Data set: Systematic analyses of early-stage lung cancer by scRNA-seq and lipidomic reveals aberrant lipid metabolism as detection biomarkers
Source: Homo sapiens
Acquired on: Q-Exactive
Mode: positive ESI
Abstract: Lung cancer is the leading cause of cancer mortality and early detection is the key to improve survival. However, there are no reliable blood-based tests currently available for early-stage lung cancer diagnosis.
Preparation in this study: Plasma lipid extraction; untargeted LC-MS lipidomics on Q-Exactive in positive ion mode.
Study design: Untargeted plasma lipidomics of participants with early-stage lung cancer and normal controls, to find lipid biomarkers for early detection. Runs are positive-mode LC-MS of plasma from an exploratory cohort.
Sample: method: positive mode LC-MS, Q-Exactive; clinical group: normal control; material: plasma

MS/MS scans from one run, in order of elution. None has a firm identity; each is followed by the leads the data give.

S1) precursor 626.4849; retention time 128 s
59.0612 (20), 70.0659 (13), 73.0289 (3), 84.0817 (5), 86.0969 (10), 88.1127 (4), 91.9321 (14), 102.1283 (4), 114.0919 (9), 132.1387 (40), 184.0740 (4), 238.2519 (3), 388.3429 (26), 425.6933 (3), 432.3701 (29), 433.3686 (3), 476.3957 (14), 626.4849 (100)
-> Small ions: 132.1387 C7H18NO+, 102.1283 C6H16N+, 88.1127 C5H14N+, 86.0969 C5H12N+, 84.0817 C5H10N+, 73.0289 C3H5O2+, 70.0659 C4H8N+, 59.0612 C2H7N2+.

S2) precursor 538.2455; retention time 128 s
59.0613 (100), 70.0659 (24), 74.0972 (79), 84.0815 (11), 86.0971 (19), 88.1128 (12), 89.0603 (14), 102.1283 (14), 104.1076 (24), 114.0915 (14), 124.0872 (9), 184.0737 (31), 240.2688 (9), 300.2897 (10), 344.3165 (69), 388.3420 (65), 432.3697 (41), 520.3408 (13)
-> Small ions: 104.1076 C5H14NO+, 102.1283 C6H16N+, 89.0603 C4H9O2+, 88.1128 C5H14N+, 86.0971 C5H12N+, 84.0815 C5H10N+, 74.0972 C4H12N+, 70.0659 C4H8N+, 59.0613 C2H7N2+.

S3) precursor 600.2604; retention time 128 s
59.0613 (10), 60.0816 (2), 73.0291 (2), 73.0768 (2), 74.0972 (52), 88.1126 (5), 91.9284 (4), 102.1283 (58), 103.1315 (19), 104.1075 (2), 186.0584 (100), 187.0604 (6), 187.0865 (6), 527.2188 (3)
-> Small ions: 102.1283 C6H16N+, 88.1126 C5H14N+, 74.0972 C4H12N+, 59.0613 C2H7N2+.

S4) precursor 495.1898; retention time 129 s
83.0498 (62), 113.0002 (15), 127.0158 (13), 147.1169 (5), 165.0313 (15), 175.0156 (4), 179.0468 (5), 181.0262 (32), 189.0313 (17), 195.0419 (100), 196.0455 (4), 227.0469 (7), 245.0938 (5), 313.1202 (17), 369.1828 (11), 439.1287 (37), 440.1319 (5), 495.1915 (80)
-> Precursor loses C4H8 to 439.1287. Formula candidates: C21H37O9P2+, score 0.27.

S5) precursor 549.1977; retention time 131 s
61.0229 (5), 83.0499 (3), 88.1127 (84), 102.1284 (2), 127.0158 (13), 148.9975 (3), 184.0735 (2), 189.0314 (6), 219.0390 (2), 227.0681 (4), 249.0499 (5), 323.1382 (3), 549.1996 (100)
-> Ion formula probably C22H40NaO10P2+. This ion alone may not settle the call.

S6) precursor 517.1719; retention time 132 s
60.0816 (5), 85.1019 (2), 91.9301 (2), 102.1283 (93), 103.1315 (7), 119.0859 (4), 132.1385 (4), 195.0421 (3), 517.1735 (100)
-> Small ions: 102.1283 C6H16N+, 60.0816 C3H10N+.

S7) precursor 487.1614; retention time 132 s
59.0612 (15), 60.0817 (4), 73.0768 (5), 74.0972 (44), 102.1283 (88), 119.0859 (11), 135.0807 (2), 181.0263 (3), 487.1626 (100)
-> Ion formula probably C20H34NaO8P2+. This ion alone may not settle the call. Much of the strong signal is not assigned to this ion.

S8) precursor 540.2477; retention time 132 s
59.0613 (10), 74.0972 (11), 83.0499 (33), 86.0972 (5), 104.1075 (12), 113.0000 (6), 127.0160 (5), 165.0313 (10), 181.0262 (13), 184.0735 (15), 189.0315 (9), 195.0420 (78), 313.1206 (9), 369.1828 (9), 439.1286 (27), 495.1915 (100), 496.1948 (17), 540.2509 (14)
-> Precursor loses C2H7N to 495.1915. Small ions: 104.1075 C5H14NO+, 74.0972 C4H12N+, 59.0613 C2H7N2+.

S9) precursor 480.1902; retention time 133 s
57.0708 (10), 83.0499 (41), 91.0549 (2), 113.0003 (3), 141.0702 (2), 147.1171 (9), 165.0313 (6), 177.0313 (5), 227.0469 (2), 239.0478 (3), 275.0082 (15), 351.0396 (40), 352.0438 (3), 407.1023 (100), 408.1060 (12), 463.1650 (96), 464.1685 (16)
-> Ion formula probably C20H36NO8P2+.
Candidates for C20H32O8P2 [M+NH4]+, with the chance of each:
0.12 COP1(=O)OCC2(CO1)COP(=O)(Oc1ccc(C(C)(C)C)cc1C(C)(C)C)OC2 (in silico)
0.88 not listed
Assigned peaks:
463.1650 C20H33O8P2+
407.1023 C16H25O8P2+
351.0396 C12H17O8P2+
275.0082 C6H13O8P2+
177.0313 C6H10O4P+
165.0313 C5H10O4P+
147.1171 C11H15+
83.0499 C5H7O+
57.0708 C4H9+

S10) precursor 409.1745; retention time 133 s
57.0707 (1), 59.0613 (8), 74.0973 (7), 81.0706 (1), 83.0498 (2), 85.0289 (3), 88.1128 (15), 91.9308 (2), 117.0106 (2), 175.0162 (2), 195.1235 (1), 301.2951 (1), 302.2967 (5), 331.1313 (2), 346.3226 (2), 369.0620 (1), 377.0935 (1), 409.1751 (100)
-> Precursor loses C6H6 to 331.1313. Small ions: 88.1128 C5H14N+, 85.0289 C4H5O2+, 81.0706 C6H9+, 74.0973 C4H12N+, 59.0613 C2H7N2+, 57.0707 C4H9+.

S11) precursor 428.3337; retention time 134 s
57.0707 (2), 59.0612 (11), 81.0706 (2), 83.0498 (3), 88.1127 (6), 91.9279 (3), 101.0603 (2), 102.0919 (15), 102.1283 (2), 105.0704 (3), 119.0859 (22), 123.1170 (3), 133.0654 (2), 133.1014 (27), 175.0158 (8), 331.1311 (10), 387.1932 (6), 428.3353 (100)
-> Tentatively CCCCCCCCCCCCN(CCOCCO)CCOCCOCCO or a related isomer (C22H47NO5, [M+Na]+). This ion alone may not settle the call.
Assigned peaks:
428.3353 precursor
133.1014 C10H13+
133.0654 C9H9O+
123.1170 C9H15+
119.0859 C9H11+
105.0704 C8H9+
102.1283 C6H16N+
102.0919 C5H12NO+
101.0603 C5H9O2+
88.1127 C5H14N+
83.0498 C5H7O+
81.0706 C6H9+
57.0707 C4H9+

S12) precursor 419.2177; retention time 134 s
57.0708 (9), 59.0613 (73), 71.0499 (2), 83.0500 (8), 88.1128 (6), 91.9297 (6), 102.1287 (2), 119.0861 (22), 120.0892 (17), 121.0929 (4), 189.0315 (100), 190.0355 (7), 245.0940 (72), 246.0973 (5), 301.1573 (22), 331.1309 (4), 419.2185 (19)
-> Small ions: 119.0861 C9H11+, 88.1128 C5H14N+, 59.0613 C2H7N2+, 57.0708 C4H9+. Formula candidates: C22H31N2O6+, score 0.19.

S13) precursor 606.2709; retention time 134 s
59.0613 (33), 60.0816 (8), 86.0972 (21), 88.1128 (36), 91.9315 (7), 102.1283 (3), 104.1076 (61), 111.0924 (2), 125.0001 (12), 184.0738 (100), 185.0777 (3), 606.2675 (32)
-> Small ions: 104.1076 C5H14NO+, 88.1128 C5H14N+, 86.0972 C5H12N+, 60.0816 C3H10N+, 59.0613 C2H7N2+.

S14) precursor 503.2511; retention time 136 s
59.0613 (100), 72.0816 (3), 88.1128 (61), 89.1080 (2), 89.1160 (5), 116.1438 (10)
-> Small ions: 116.1438 C7H18N+, 88.1128 C5H14N+, 59.0613 C2H7N2+.

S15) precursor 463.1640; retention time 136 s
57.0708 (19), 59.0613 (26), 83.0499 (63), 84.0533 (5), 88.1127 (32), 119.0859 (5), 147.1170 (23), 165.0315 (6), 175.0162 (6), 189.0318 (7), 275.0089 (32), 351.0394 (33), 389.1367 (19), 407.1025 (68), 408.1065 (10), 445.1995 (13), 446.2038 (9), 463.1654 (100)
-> Ion formula probably C20H33O8P2+. A better scan would help confirm this.
Candidates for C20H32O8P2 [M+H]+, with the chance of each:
0.10 COP1(=O)OCC2(CO1)COP(=O)(Oc1ccc(C(C)(C)C)cc1C(C)(C)C)OC2 (in silico)
0.90 not listed
Assigned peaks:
463.1654 precursor
407.1025 C16H25O8P2+
351.0394 C12H17O8P2+
275.0089 C6H13O8P2+
189.0318 C7H10O4P+
175.0162 C6H8O4P+
165.0315 C5H10O4P+
147.1170 C11H15+
119.0859 C9H11+
83.0499 C5H7O+
57.0708 C4H9+

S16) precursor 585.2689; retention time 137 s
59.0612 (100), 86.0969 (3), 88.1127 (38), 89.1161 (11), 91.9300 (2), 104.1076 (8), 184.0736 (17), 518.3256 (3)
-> Small ions: 104.1076 C5H14NO+, 88.1127 C5H14N+, 59.0612 C2H7N2+.

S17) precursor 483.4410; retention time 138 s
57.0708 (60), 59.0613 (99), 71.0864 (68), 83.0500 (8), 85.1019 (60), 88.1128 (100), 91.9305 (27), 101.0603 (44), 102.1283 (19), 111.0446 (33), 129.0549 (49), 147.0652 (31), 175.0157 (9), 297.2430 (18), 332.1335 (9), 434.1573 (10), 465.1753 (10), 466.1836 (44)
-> Likely formula C30H58O4 ([M+H]+, ion C30H59O4+). Class: Fatty Acyls.
Assigned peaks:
297.2430 C18H33O3+
147.0652 C6H11O4+
129.0549 C6H9O3+
111.0446 C6H7O2+
101.0603 C5H9O2+
85.1019 C6H13+
83.0500 C5H7O+
71.0864 C5H11+
57.0708 C4H9+

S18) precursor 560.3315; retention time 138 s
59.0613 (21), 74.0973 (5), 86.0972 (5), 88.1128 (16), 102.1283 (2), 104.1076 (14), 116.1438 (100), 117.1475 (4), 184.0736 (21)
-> Small ions: 116.1438 C7H18N+, 104.1076 C5H14NO+, 88.1128 C5H14N+, 74.0973 C4H12N+, 59.0613 C2H7N2+. Formula candidates: C28H47N3NaO7+, score 0.08.

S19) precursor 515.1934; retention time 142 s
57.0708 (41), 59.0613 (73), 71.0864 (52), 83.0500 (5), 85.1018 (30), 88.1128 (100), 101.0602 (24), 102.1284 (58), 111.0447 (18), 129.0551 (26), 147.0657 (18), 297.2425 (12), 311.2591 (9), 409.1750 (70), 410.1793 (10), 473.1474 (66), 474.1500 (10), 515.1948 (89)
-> Ion formula probably C22H38NaO8P2+. This ion alone may not settle the call.

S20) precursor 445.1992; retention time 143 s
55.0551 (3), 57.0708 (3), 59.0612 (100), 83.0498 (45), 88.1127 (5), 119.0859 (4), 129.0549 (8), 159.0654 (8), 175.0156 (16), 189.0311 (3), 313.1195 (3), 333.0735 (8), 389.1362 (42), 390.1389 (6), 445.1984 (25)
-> Precursor loses C4H8 to 389.1362. Small ions: 59.0612 C2H7N2+. Formula candidates: C19H30N6NaO3S+, score 0.29.

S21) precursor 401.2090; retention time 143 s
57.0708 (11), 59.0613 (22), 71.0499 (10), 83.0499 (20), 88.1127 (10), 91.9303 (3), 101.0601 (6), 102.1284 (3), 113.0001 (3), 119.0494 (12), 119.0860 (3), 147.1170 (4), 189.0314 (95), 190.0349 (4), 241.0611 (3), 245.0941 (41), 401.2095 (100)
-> Ion formula probably C20H34O6P+.
Assigned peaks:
401.2095 precursor
245.0941 C11H18O4P+
189.0314 C7H10O4P+
119.0494 C8H7O+
101.0601 C5H9O2+
83.0499 C5H7O+
71.0499 C4H7O+
57.0708 C4H9+

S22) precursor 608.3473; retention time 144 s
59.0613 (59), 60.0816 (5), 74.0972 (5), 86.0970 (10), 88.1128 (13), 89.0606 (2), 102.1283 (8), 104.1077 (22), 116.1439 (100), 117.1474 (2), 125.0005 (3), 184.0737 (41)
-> Small ions: 116.1439 C7H18N+, 104.1077 C5H14NO+, 102.1283 C6H16N+, 88.1128 C5H14N+, 86.0970 C5H12N+, 74.0972 C4H12N+, 59.0613 C2H7N2+.

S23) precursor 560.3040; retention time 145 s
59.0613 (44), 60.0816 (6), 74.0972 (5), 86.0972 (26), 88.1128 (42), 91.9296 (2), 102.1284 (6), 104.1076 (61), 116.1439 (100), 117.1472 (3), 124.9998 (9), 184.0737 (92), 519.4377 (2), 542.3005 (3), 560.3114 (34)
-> Small ions: 116.1439 C7H18N+, 104.1076 C5H14NO+, 102.1284 C6H16N+, 88.1128 C5H14N+, 86.0972 C5H12N+, 74.0972 C4H12N+, 60.0816 C3H10N+, 59.0613 C2H7N2+.

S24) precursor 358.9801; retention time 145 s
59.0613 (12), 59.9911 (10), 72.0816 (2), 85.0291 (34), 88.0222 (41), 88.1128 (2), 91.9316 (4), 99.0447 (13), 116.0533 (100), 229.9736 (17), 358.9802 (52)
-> Small ions: 85.0291 C4H5O2+, 59.0613 C2H7N2+.

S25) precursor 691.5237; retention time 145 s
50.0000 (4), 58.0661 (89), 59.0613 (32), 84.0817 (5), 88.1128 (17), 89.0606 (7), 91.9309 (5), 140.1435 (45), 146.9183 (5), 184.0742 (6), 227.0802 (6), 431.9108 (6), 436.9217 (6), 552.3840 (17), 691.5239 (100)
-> Small ions: 140.1435 C9H18N+, 89.0606 C4H9O2+, 88.1128 C5H14N+, 84.0817 C5H10N+, 59.0613 C2H7N2+, 58.0661 C3H8N+.
